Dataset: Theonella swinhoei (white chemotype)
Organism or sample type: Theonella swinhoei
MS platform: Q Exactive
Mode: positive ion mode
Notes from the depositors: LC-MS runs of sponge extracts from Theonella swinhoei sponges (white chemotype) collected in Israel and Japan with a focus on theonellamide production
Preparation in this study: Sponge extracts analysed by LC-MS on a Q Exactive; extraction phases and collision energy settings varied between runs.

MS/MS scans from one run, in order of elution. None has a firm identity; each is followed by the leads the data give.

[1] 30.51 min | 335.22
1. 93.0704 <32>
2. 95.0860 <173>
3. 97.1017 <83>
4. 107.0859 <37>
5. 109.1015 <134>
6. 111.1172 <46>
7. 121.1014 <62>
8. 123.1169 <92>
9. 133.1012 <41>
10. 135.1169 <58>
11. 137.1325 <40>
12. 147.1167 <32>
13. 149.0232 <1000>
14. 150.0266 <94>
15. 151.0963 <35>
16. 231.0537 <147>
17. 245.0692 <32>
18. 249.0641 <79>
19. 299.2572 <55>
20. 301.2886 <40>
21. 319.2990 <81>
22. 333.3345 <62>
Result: Small ions: 135.1169 C10H15+, 123.1169 C9H15+, 121.1014 C9H13+, 109.1015 C8H13+, 97.1017 C7H13+, 95.0860 C7H11+.

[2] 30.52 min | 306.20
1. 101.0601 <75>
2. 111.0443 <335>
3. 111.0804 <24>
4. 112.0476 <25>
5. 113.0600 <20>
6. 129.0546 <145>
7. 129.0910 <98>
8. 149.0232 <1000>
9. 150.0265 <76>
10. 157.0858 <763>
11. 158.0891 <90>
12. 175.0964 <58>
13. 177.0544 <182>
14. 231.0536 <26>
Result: Small ions: 101.0601 C5H9O2+.

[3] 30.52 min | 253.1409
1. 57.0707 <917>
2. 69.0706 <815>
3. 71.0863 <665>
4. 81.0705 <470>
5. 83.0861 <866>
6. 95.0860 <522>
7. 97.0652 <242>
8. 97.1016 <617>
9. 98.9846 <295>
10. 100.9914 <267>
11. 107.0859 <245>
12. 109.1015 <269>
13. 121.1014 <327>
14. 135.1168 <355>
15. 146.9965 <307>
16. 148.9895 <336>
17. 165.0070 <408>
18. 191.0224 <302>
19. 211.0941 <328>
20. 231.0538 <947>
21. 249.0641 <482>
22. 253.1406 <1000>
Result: Small ions: 109.1015 C8H13+, 97.1016 C7H13+, 97.0652 C6H9O+, 95.0860 C7H11+, 83.0861 C6H11+, 81.0705 C6H9+, 71.0863 C5H11+, 69.0706 C5H9+, 57.0707 C4H9+.
